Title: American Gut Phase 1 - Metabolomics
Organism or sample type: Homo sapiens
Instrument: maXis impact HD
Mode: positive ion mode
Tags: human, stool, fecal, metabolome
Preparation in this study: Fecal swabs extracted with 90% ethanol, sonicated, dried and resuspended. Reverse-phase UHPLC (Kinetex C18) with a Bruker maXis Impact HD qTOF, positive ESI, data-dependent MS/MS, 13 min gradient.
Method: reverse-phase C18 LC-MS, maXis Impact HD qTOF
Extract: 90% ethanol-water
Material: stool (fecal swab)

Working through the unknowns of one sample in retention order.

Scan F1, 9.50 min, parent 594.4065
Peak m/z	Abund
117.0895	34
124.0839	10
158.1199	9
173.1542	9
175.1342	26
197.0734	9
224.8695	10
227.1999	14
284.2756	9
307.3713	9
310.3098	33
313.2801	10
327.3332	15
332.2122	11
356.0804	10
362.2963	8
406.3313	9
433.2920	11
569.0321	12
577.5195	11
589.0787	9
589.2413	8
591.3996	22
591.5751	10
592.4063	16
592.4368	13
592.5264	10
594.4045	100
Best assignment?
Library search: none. Formula: undetermined. Low-mass fragments fit 173.1542 C10H21O2+.

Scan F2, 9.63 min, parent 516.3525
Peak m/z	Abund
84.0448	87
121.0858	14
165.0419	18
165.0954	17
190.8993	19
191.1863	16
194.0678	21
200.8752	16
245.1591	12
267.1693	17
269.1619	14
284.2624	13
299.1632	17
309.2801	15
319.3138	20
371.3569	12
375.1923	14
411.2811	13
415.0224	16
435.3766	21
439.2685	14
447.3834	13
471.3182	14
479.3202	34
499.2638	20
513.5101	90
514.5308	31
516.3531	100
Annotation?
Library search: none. Formula: undetermined. Low-mass fragments fit 121.0858 C5H13O3+, 84.0448 C4H6NO+.

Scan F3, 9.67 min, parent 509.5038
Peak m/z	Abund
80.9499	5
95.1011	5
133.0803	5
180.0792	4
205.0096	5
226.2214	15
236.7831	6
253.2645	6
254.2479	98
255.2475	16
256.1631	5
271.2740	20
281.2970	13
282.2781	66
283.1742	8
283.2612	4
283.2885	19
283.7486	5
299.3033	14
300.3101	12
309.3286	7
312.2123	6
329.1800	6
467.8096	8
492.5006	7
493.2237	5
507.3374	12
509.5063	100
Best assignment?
Best ion formula, uncertain: C32H65N2O2+. Likely class: Fatty Acyls. Estimated probability 0.59.
Peak formulas, by exact mass: 509.5063 C32H65N2O2+ (precursor); 299.3033 C18H39N2O+; 283.2612 C18H35O2+; 282.2781 C18H36NO+; 271.2740 C16H35N2O+; 254.2479 C16H32NO+; 253.2645 C16H33N2+
Structure candidates for C32H64N2O2 [M+H]+, most likely first: 14% N-[2-(tetradecanoylamino)ethyl]hexadecanamide, CCCCCCCCCCCCCCCC(=O)NCCNC(=O)CCCCCCCCCCCCC; 5% N-[4-(tetradecanoylamino)butyl]tetradecanamide, CCCCCCCCCCCCCC(=O)NCCCCNC(=O)CCCCCCCCCCCCC; 81% other

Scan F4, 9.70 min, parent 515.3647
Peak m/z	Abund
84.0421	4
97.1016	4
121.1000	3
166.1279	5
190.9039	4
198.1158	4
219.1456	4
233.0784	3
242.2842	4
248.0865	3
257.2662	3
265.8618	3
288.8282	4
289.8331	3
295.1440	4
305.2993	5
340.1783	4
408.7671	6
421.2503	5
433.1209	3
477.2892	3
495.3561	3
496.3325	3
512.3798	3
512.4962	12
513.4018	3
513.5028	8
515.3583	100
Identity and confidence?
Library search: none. Formula: undetermined. Mass differences fit HF to 495.3561. Low-mass fragments fit 97.1016 C7H13+.

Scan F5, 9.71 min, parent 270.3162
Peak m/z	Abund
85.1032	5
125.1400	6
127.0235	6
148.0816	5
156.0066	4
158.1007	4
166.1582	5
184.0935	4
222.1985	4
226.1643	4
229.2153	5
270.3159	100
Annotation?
Best ion formula, uncertain: C18H40N+.

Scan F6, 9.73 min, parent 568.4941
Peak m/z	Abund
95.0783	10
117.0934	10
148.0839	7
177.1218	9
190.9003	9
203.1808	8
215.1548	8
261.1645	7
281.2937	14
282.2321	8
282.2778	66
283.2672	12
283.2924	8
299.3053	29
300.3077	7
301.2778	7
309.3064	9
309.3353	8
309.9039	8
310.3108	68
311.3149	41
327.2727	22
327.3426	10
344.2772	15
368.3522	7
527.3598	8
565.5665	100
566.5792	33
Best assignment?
Best ion formula, uncertain: C34H66NO5+. Much of the strong signal is not assigned to this ion.

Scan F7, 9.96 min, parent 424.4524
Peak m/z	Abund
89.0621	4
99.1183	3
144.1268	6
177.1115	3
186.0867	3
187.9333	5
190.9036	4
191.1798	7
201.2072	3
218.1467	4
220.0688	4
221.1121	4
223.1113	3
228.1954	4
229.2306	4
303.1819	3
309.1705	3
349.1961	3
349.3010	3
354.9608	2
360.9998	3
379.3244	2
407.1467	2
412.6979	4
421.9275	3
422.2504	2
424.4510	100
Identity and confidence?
Best ion formula, uncertain: C28H58NO+. This scan alone may not settle the call.

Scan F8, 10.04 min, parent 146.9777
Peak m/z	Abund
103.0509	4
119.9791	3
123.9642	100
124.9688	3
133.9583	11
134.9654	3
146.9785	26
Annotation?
Reads as inorganic or metal-containing ion. Estimated probability 0.80.

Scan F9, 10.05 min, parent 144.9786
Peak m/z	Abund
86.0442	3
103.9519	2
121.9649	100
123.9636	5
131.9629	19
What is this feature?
Reads as inorganic or metal-containing ion. Estimated probability 0.80.

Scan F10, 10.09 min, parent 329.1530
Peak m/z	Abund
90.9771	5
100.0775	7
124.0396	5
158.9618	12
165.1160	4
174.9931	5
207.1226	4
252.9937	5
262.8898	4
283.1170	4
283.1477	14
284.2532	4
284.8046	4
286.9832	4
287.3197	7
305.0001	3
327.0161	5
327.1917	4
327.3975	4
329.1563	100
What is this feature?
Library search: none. Formula: undetermined. Mass differences fit CH2O2 to 283.1477. Low-mass fragments fit 124.0396 C6H6NO2+.

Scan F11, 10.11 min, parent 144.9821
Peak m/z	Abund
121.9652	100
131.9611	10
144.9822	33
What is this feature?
Reads as inorganic or metal-containing ion. Estimated probability 0.80.

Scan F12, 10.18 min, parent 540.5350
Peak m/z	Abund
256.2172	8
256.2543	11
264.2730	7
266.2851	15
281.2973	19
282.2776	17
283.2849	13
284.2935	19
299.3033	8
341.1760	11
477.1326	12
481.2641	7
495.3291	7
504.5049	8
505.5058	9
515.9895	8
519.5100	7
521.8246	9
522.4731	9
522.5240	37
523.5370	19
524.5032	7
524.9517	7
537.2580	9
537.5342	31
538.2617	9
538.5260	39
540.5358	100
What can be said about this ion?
Best ion formula, uncertain: C34H70NO3+.

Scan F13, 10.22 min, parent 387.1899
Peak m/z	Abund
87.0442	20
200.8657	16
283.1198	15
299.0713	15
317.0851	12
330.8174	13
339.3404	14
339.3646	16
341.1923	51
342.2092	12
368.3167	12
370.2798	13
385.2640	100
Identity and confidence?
Best ion formula, uncertain: C21H27N2O5+. This scan alone may not settle the call.

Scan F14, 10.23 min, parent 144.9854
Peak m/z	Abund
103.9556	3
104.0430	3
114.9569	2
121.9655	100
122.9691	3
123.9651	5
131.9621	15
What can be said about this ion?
Best ion formula, uncertain: C5H2N2NaS+. Much of the strong signal is not assigned to this ion.

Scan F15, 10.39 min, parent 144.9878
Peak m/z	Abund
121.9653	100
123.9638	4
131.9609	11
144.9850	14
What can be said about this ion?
Reads as inorganic or metal-containing ion. Estimated probability 0.80.

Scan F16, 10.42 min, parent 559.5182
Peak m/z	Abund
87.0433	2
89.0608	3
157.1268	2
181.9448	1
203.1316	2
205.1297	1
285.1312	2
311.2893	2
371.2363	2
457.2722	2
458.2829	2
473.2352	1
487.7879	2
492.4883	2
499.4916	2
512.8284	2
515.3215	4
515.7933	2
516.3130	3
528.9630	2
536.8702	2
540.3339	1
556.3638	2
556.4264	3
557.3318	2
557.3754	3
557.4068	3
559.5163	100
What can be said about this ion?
Best ion formula, uncertain: C34H68N2NaO2+. This ion alone may not settle the call.

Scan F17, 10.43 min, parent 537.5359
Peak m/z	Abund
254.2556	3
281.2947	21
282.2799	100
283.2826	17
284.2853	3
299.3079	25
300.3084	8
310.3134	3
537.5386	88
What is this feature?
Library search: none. Tentative formulas, best first: C34H69N2O2+, score 0.36.

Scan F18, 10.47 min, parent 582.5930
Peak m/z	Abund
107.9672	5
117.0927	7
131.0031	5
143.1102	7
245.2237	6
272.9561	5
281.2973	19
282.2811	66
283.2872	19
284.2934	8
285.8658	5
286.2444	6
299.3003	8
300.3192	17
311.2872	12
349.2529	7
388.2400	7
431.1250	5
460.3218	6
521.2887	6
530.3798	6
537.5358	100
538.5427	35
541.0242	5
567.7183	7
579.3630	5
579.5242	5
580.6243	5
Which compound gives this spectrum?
[M+NH4]+ of C36H72N2O2; a weak lead is N-[2-(hexadecanoylamino)ethyl]octadecanamide, CCCCCCCCCCCCCCCCCC(=O)NCCNC(=O)CCCCCCCCCCCCCCC or something close to it. This scan alone may not settle the call. Estimated probability 0.67.
Peak formulas, by exact mass: 537.5358 C34H69N2O2+ (C2H7N lost)
Structure candidates for C36H72N2O2 [M+NH4]+, most likely first: 67% N-[2-(hexadecanoylamino)ethyl]octadecanamide, CCCCCCCCCCCCCCCCCC(=O)NCCNC(=O)CCCCCCCCCCCCCCC; 33% other

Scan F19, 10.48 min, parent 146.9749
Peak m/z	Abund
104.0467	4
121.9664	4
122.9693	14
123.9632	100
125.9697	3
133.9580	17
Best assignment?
Reads as inorganic or metal-containing ion. Estimated probability 0.80.
